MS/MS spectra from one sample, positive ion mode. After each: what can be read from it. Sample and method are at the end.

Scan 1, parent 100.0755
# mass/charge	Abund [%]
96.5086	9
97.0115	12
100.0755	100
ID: Best ion formula, uncertain: C5H10NO+. This scan alone may not settle the call. Observed at 39 s.

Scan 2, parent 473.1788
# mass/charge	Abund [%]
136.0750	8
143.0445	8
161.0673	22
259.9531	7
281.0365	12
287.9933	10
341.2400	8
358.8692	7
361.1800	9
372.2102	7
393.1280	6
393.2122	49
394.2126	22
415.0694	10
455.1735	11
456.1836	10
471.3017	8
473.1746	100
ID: Mass differences fit HPO3 to 393.2122. Low-mass fragments fit 143.0445 C5H7N2O3+. Observed at 133 s.

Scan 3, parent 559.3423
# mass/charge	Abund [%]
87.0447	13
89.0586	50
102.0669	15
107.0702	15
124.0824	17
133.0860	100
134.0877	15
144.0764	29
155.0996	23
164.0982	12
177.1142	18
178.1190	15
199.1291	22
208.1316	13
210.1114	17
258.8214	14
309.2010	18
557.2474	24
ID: Best ion formula, uncertain: C29H52O8P+. This scan alone may not settle the call. Observed at 245 s.

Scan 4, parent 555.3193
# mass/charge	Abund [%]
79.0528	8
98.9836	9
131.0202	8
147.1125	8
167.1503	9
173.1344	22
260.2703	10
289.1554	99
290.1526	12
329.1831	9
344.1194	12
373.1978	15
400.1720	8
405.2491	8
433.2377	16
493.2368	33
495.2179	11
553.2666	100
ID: Best ion formula, uncertain: C24H54NaO8P2+. This ion alone may not settle the call. Observed at 309 s.

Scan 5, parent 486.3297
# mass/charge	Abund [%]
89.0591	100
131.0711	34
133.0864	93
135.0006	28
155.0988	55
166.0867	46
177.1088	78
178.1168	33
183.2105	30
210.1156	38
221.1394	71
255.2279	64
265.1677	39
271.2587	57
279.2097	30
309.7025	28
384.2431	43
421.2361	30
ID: Low-mass fragments fit 166.0867 C9H12NO2+, 89.0591 C4H9O2+. Observed at 405 s.

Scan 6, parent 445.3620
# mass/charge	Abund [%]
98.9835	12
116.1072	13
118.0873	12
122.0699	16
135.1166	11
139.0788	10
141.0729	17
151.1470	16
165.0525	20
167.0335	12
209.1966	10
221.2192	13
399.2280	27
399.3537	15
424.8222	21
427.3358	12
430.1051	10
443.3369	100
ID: Low-mass fragments fit 151.1470 C11H19+, 135.1166 C10H15+, 116.1072 C6H14NO+. Observed at 555 s.

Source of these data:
Species: Homo sapiens
Acquired on: maXis
Study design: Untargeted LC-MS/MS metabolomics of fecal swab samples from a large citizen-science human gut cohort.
Clinical group: unhealthy (not otherwise specified)
Extract: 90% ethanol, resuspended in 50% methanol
Material: feces
Project: AmericanGut3K dataset
Tags: Fecal
